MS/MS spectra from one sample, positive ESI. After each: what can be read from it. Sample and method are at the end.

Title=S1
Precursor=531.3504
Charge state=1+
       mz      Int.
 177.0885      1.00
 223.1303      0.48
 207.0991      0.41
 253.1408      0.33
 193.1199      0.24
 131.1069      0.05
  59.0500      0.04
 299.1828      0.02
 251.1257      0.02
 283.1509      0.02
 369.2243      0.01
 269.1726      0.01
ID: Tentative formulas, best first: C26H52NaO9+ (100% of fragment height). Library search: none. tR 7.5 min.

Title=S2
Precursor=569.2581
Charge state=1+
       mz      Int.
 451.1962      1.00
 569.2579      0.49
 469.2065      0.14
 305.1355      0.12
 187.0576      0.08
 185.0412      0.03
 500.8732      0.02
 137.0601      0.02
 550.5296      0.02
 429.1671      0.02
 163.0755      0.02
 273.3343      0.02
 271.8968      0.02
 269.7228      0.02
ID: Tentative composition C26H42NaO12+. This scan alone may not settle the call. tR 5.4 min.
Fragment ions: m/z 187.0576 C6H12NaO5+ | m/z 305.1355 C15H22NaO5+ | m/z 569.2579 C26H42NaO12+ (precursor)

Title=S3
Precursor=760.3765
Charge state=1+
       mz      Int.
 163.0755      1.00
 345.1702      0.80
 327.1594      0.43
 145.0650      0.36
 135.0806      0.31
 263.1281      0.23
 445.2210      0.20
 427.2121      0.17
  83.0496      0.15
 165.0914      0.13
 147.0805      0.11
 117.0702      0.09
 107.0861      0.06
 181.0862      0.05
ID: By mass alone: 135.0806 C9H11O+, 117.0702 C9H9+, 107.0861 C8H11+, 83.0496 C5H7O+. Formula: undetermined. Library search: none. tR 5.6 min.

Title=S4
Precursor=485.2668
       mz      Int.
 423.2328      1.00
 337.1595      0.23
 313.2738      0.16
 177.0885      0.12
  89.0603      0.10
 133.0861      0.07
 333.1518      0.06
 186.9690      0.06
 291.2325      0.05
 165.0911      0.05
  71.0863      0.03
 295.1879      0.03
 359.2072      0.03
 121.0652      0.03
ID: By mass alone: 133.0861 C6H13O3+, 89.0603 C4H9O2+. Formula: undetermined. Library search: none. tR 7.3 min.

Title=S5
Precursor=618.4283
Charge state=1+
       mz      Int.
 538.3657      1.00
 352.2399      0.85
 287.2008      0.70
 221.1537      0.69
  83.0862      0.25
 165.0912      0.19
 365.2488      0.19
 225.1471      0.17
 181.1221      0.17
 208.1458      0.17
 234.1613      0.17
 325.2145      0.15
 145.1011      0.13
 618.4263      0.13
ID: By mass alone: 145.1011 C11H13+, 83.0862 C6H11+. Tentative formulas, best first: C36H61NO5P+ (96% of fragment height). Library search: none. tR 7.7 min.

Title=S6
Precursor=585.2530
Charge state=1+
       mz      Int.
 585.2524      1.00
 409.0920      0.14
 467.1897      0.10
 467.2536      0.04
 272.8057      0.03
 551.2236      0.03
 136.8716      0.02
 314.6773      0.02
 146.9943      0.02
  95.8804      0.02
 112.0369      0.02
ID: Ion formula C26H42NaO13+; adduct and structure open. This scan alone may not settle the call. tR 5.6 min.

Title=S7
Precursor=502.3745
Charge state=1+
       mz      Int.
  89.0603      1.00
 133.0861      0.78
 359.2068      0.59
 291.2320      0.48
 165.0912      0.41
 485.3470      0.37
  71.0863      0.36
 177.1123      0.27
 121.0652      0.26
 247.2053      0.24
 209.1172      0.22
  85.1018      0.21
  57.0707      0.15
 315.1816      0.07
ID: Tentatively CCCCCCCCCc1ccc(OCCOCCOCCOCCOCCOCCO)cc1 or a related isomer (C27H48O7, [M+NH4]+). Likely class: Benzene and substituted derivatives. tR 7.3 min.
Fragment ions: m/z 57.0707 C4H9+ | m/z 71.0863 C5H11+ | m/z 85.1018 C6H13+ | m/z 121.0652 C8H9O+ | m/z 165.0912 C10H13O2+ | m/z 209.1172 C12H17O3+ | m/z 247.2053 C17H27O+ | m/z 315.1816 C16H27O6+ | m/z 359.2068 C18H31O7+ | m/z 485.3470 C27H49O7+
Chance of each structure for C27H48O7 [M+NH4]+: CCCCCCC(C)(C)c1ccc(OCCOCCOCCOCCOCCOCCO)cc1, p=0.21 | CCCCCCCCCc1ccc(OCCOCCOCCOCCOCCOCCO)cc1, p=0.14 | none of these, p=0.65

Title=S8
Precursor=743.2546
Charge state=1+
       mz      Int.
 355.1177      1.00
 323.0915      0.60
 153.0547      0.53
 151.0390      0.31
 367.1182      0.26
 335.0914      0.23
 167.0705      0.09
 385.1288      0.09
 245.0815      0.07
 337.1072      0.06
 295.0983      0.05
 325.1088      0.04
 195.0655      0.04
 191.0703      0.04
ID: Tentative composition C37H43O16+. tR 5.4 min.
Fragment ions: m/z 151.0390 C8H7O3+ | m/z 153.0547 C8H9O3+ | m/z 167.0705 C9H11O3+ | m/z 191.0703 C11H11O3+ | m/z 195.0655 C10H11O4+ | m/z 245.0815 C14H13O4+ | m/z 295.0983 C18H15O4+ | m/z 323.0915 C19H15O5+ | m/z 325.1088 C19H17O5+ | m/z 335.0914 C20H15O5+ | m/z 337.1072 C20H17O5+ | m/z 355.1177 C20H19O6+ | m/z 367.1182 C21H19O6+ | m/z 385.1288 C21H21O7+

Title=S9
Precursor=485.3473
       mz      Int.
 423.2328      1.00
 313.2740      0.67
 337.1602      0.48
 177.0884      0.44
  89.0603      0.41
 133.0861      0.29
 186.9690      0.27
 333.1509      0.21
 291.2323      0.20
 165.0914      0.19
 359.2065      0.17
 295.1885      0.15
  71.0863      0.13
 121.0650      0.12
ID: Ion formula C27H49O7+; adduct and structure open. This scan alone may not settle the call. tR 7.3 min.

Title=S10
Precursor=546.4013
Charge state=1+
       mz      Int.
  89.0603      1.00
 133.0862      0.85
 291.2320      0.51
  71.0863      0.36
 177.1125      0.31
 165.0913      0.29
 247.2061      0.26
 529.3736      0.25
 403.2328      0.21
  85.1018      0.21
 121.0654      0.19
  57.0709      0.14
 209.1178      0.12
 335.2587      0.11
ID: Tentatively CCCCCCCCCc1ccc(OCCOCCOCCOCCOCCOCCOCCO)cc1 or a related isomer (C29H52O8, [M+NH4]+). tR 7.2 min.
Fragment ions: m/z 57.0709 C4H9+ | m/z 71.0863 C5H11+ | m/z 85.1018 C6H13+ | m/z 121.0654 C8H9O+ | m/z 165.0913 C10H13O2+ | m/z 209.1178 C12H17O3+ | m/z 247.2061 C17H27O+ | m/z 291.2320 C19H31O2+ | m/z 403.2328 C20H35O8+ | m/z 529.3736 C29H53O8+
Chance of each structure for C29H52O8 [M+NH4]+: CCCCCCCCCc1ccc(OCCOCCOCCOCCOCCOCCOCCO)cc1, p=0.22 | CCCCCCC(C)(C)c1ccc(OCCOCCOCCOCCOCCOCCOCCO)cc1, p=0.18 | none of these, p=0.60

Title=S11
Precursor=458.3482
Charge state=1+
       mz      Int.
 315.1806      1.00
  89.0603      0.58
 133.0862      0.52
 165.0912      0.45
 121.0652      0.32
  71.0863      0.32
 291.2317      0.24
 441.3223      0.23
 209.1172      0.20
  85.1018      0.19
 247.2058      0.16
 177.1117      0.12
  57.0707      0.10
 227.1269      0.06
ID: Tentatively CCCCCCCCCc1ccc(OCCOCCOCCOCCOCCO)cc1 or a related isomer (C25H44O6, [M+NH4]+). Likely class: Benzene and substituted derivatives. tR 7.3 min.
Fragment ions: m/z 57.0707 C4H9+ | m/z 71.0863 C5H11+ | m/z 85.1018 C6H13+ | m/z 121.0652 C8H9O+ | m/z 165.0912 C10H13O2+ | m/z 209.1172 C12H17O3+ | m/z 227.1269 C12H19O4+ | m/z 247.2058 C17H27O+ | m/z 315.1806 C16H27O6+ | m/z 441.3223 C25H45O6+
Chance of each structure for C25H44O6 [M+NH4]+: CCCCCCC(C)(C)c1ccc(OCCOCCOCCOCCOCCO)cc1, p=0.28 | CCCCCCCCCc1ccc(OCCOCCOCCOCCOCCO)cc1, p=0.14 | none of these, p=0.58

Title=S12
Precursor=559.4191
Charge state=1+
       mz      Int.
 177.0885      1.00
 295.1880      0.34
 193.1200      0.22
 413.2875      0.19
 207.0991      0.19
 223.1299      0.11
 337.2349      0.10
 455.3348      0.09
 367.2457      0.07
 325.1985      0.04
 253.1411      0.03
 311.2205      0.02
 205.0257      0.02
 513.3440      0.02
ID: Tentative composition C27H55N6O6+. tR 7.4 min.
Fragment ions: m/z 177.0885 C7H9N6+ | m/z 193.1200 C8H13N6+ | m/z 207.0991 C8H11N6O+ | m/z 337.2349 C15H33N2O6+ | m/z 413.2875 C19H37N6O4+
Chance of each structure for C27H54N6O6 [M+H]+: CC(C)OCN(COC(C)C)c1nc(N(COC(C)C)COC(C)C)nc(N(COC(C)C)COC(C)C)n1, p=0.45 | none of these, p=0.55

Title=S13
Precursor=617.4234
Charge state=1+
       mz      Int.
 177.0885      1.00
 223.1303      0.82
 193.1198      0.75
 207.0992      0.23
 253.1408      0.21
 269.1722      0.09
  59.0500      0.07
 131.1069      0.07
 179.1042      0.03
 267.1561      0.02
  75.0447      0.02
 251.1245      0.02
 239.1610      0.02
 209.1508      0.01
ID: By mass alone: 131.1069 C7H15O2+, 59.0500 C3H7O+. Formula: undetermined. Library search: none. tR 7.5 min.

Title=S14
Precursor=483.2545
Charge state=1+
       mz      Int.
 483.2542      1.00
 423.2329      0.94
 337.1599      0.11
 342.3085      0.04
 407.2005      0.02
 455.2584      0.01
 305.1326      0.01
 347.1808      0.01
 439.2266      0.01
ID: Neutral losses: C2H4O2 to 423.2329. Tentative formulas, best first: C32H35O4+ (91% of fragment height). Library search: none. tR 7.6 min.

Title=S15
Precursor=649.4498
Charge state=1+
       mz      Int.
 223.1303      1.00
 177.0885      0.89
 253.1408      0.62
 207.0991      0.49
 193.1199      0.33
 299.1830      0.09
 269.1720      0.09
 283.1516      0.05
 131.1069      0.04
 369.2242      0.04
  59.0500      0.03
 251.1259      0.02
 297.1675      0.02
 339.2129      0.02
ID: Tentative formulas, best first: C32H66NaO11+ (95% of fragment height). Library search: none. tR 7.5 min.

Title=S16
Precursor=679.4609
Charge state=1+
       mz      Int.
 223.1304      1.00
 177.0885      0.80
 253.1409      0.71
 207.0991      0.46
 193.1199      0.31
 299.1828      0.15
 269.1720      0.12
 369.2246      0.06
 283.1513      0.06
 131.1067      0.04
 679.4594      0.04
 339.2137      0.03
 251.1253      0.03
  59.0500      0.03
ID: [M+Na]+ of C33H68O12, probably PPG (11), CC(O)COC(C)COC(C)COC(C)COC(C)COC(C)COC(C)COC(C)COC(C)COC(C)COC(C)CO. This ion alone may not settle the call. tR 7.6 min.
Fragment ions: m/z 131.1067 C7H15O2+ | m/z 269.1720 C13H26NaO4+ | m/z 299.1828 C14H28NaO5+ | m/z 679.4594 C33H68NaO12+ (precursor)

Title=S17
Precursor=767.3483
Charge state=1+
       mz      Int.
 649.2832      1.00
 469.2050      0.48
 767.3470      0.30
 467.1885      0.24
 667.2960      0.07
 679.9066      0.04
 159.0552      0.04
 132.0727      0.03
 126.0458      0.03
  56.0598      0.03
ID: Tentative composition C36H56NaO16+. This ion alone may not settle the call. tR 5.9 min.
Fragment ions: m/z 467.1885 C21H32NaO10+ | m/z 767.3470 C36H56NaO16+ (precursor)

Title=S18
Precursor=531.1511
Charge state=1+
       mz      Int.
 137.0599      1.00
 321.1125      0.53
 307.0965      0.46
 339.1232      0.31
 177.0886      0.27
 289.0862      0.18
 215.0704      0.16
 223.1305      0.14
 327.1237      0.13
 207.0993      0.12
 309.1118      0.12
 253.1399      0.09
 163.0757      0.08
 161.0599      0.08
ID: Tentative composition C26H27O12+. This scan alone may not settle the call. tR 5.7 min.
Fragment ions: m/z 137.0599 C8H9O2+ | m/z 161.0599 C10H9O2+ | m/z 163.0757 C10H11O2+ | m/z 215.0704 C13H11O3+ | m/z 289.0862 C19H13O3+ | m/z 307.0965 C19H15O4+ | m/z 309.1118 C19H17O4+ | m/z 321.1125 C20H17O4+ | m/z 327.1237 C19H19O5+ | m/z 339.1232 C20H19O5+

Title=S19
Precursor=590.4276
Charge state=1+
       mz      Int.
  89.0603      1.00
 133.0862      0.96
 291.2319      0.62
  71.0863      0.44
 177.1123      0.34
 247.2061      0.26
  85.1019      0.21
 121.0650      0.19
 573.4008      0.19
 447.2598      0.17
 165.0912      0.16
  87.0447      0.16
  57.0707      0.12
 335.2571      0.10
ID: Tentatively CCCCCCCCCc1ccc(OCCOCCOCCOCCOCCOCCOCCOCCO)cc1 or a related isomer (C31H56O9, [M+NH4]+). Likely class: Phenol ethers. tR 6.8 min.
Fragment ions: m/z 57.0707 C4H9+ | m/z 71.0863 C5H11+ | m/z 85.1019 C6H13+ | m/z 87.0447 C4H7O2+ | m/z 121.0650 C8H9O+ | m/z 165.0912 C10H13O2+ | m/z 247.2061 C17H27O+ | m/z 291.2319 C19H31O2+ | m/z 447.2598 C22H39O9+ | m/z 573.4008 C31H57O9+
Chance of each structure for C31H56O9 [M+NH4]+: CCCCCCCCCc1ccc(OCCOCCOCCOCCOCCOCCOCCOCCO)cc1, p=0.42 | CCCCCCC(C)(C)c1ccc(OCCOCCOCCOCCOCCOCCOCCOCCO)cc1, p=0.07 | CCC(C)CCC(CC)c1ccc(OCCOCCOCCOCCOCCOCCOCCOCCO)cc1, p=0.03 | none of these, p=0.48

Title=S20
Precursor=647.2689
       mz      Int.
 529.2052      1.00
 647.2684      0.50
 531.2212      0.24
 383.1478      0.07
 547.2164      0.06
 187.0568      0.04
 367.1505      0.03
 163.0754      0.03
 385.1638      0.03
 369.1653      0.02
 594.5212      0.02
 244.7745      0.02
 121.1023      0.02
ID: Tentative composition C31H44NaO13+. This ion alone may not settle the call. tR 5.4 min.

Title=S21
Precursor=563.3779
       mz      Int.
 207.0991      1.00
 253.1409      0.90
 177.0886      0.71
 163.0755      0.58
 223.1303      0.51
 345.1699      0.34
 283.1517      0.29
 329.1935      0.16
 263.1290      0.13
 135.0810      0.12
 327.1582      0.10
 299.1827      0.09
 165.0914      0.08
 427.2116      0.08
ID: By mass alone: 135.0810 C9H11O+. Formula: undetermined. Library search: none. tR 5.6 min.

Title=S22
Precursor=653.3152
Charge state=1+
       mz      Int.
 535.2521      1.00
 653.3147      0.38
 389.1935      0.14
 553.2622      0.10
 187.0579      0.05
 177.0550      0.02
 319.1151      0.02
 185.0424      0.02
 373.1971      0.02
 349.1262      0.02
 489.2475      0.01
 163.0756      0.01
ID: Tentative formulas, best first: C31H50NaO13+ (100% of fragment height). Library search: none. tR 5.3 min.

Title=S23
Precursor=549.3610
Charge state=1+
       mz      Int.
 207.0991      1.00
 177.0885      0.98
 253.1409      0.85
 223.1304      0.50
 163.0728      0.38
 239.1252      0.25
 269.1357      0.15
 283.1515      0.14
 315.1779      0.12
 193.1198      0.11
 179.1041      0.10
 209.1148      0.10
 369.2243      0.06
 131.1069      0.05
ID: Formula: undetermined. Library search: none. tR 7.5 min.

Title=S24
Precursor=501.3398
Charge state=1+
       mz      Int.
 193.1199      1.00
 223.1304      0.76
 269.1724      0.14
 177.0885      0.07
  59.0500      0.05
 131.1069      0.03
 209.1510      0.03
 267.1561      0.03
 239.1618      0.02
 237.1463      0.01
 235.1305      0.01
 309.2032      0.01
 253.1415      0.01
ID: By mass alone: 59.0500 C3H7O+. Tentative formulas, best first: C25H50NaO8+ (100% of fragment height). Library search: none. tR 7.5 min.

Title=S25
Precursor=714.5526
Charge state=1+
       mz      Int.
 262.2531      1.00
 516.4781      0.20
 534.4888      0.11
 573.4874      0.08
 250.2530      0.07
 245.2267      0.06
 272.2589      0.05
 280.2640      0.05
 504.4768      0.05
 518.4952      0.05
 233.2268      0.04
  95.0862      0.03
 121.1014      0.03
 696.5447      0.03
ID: Tentatively the lipid HexCer 34:2;O3 (C40H75NO9, [M+H]+). tR 7.5 min.
Fragment ions: m/z 233.2268 C17H29+ | m/z 245.2267 C18H29+ | m/z 250.2530 C17H32N+ | m/z 262.2531 C18H32N+ | m/z 272.2589 C16H34NO2+ | m/z 280.2640 C18H34NO+ | m/z 504.4768 C33H62NO2+ | m/z 516.4781 C34H62NO2+ | m/z 518.4952 C34H64NO2+ | m/z 534.4888 C34H64NO3+ | m/z 573.4874 C37H65O4+

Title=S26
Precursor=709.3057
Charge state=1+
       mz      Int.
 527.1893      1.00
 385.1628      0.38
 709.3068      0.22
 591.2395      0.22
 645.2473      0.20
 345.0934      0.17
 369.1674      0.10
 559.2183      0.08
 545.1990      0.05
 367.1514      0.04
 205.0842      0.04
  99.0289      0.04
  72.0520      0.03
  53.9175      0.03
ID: Tentative composition C35H49O15+. This scan alone may not settle the call. Some main peaks are unassigned, so the spectrum may be mixed. tR 5.5 min.

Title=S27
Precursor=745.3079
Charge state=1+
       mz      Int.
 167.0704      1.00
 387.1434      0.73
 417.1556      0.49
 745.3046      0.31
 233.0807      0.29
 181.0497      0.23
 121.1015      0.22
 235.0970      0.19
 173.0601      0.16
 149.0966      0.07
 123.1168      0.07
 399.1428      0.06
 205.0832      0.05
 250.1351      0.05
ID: Tentative formulas, best first: C38H49O15+ (87% of fragment height). If right, neutral C38H48O15, [M+H]+. Assuming C38H49O15+: peaks explained: 417.1556 C22H25O8+, 399.1428 C22H23O7+, 387.1434 C21H23O7+, 235.0970 C13H15O4+, 233.0807 C13H13O4+, 181.0497 C9H9O4+, 173.0601 C11H9O2+, 167.0704 C9H11O3+, 149.0966 C10H13O+, 123.1168 C9H15+, 121.1015 C9H13+. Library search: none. tR 5.6 min.

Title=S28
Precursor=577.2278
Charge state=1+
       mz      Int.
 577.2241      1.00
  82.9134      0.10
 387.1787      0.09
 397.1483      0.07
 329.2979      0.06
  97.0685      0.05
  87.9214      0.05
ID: Ion formula C27H38NaO12+; adduct and structure open. This scan alone may not settle the call. tR 5.7 min.

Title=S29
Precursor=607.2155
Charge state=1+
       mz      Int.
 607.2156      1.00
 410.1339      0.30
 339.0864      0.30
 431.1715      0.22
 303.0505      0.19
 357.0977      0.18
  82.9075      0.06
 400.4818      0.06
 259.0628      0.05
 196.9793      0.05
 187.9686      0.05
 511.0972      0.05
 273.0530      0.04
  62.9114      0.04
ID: Ion C31H36NaO11+, likely [M+Na]+ of C31H36O11; structure open. This scan alone may not settle the call. tR 6.0 min.
Fragment ions: m/z 273.0530 C16H10NaO3+ | m/z 303.0505 C15H11O7+ | m/z 339.0864 C19H15O6+ | m/z 357.0977 C19H17O7+ | m/z 410.1339 C21H23NaO7+• | m/z 431.1715 C23H27O8+ | m/z 607.2156 C31H36NaO11+ (precursor)

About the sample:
Sample origin: Penstemon hirsutus
Acquired on: Orbitrap Fusion
Setting: botanical garden, adult live plants
Material: stem
Data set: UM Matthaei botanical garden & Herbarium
Keywords: Plant peptides
